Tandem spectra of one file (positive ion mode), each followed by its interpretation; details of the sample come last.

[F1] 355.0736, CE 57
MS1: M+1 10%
55.018 → 119 C3H3O+, 58.995 → 256 C2H3S+, 74.006 → 152 C2H4NS+, 76.022 → 330 C2H6NS+, 76.039 → 61 C2H6NO2+, 83.060 → 55 C4H7N2+, 85.040 → 760 C3H5N2O+, 92.016 → 164 C2H6NOS+, 98.984 → 50, 112.039 → 67 C5H6NO2+, 113.000 → 143, 113.034 → 131 C4H5N2O2+, 116.016 → 71 C4H6NOS+, 119.138 → 49, 130.050 → 385 C5H8NO3+, 131.045 → 488 C4H7N2O3+, 131.994 → 119, 136.064 → 68, 162.022 → 75 C5H8NO3S+ loss of C5H11N3O3S, 177.033 → 749 C5H9N2O3S+ loss of C5H10N2O3S, 179.048 → 132 C5H11N2O3S+ loss of C5H8N2O3S, 209.005 → 224 C5H9N2O3S2+ loss of C5H10N2O3, 211.021 → 226 C5H11N2O3S2+ loss of C5H8N2O3, 235.020 → 299 C7H11N2O3S2+ loss of C3H8N2O3, 242.281 → 52, 329.012 → 47, 341.861 → 54, 355.074 → 999 C10H19N4O6S2+ (precursor)
[M+H]+ of C10H18N4O6S2; probably Cys-Gly disulfide, NC(CSSCC(N)C(=O)NCC(=O)O)C(=O)NCC(=O)O or a near isomer. Likely class: Carboxylic acids and derivatives. Estimated probability 0.71. RT = 610 s.
Possible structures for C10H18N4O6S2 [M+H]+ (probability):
  Cys-Gly disulfide, NC(CSSCC(N)C(=O)NCC(=O)O)C(=O)NCC(=O)O: 71%
  NCC(=O)NC(CSSCC(NC(=O)CN)C(=O)O)C(=O)O: 3%
  something else: 26%

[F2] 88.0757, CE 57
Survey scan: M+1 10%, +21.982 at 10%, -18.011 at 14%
50.568 → 28, 55.410 → 30, 66.243 → 28, 70.065 → 336 C4H8N+ loss of H2O, 88.076 → 999 C4H10NO+ (precursor)
The ion is C4H10NO+. This scan alone may not settle the call. Estimated probability 0.98. RT = 611 s.
Possible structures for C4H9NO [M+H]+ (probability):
  2-(1-Aziridinyl)ethanol, OCCN1CC1: 7%
  1-aminocyclobutan-1-ol, NC1(O)CCC1: 4%
  1-(methylamino)prop-2-en-1-ol, C=CC(O)NC: 3%
  something else: 86%

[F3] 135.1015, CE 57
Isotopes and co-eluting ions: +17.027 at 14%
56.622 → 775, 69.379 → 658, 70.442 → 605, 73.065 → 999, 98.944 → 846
The ion is C6H15O3+. This scan alone may not settle the call. Much of the strong signal is not assigned to this ion. RT = 611 s

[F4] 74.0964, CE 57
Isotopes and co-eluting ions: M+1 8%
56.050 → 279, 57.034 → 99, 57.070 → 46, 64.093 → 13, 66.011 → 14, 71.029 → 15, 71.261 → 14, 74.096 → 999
Tentative composition C4H12N+. RT = 612 s

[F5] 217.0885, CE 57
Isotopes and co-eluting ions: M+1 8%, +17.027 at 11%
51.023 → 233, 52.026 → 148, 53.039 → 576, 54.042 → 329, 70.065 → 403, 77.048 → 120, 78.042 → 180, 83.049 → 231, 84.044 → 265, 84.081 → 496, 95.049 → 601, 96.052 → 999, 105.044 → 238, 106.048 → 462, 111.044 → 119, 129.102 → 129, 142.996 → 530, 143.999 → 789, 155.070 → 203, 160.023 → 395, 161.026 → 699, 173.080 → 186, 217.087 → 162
Reads as magnesium adduct ion (MgC4H16N3O4Na+). Estimated probability 0.55. RT = 612 s

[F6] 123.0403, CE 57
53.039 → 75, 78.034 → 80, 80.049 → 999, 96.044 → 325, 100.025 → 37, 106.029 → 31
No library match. Formula: undetermined. By mass alone: 53.039 C4H5+. The spectrum may be mixed. RT = 613 s

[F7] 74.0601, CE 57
52.237 → 51, 56.050 → 729 C3H6N+ loss of H2O, 57.034 → 329 C3H5O+ loss of NH3, 57.070 → 134, 74.060 → 999 C3H8NO+ (precursor)
[M+H]+ of C3H7NO; best candidate, uncertain: Aminoacetone, CC(=O)CN. Estimated probability 0.52. The spectrum may be mixed. RT = 613 s.
Possible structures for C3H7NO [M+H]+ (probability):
  Aminoacetone, CC(=O)CN: 52%
  something else: 48%

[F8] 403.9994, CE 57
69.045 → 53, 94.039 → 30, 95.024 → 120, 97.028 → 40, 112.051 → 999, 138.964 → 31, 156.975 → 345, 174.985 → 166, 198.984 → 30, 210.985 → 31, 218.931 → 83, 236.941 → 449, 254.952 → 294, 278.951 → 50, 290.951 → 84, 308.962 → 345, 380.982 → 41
Likely inorganic or metal-containing ion. Estimated probability 0.80. RT = 614 s

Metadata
Organism: Homo sapiens; Rickettsia parkeri
Acquired on: Thermo Q Exactive HF hybrid Orbitrap
Study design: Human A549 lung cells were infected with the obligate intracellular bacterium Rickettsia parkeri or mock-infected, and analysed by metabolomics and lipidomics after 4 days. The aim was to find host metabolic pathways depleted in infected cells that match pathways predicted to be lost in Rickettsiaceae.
Sample metadata: treatment: Rickettsia parkeri infection; time: 4 days; material: A549 cells; strain: A549; genotype: Rickettsia parkeri & human
Dataset: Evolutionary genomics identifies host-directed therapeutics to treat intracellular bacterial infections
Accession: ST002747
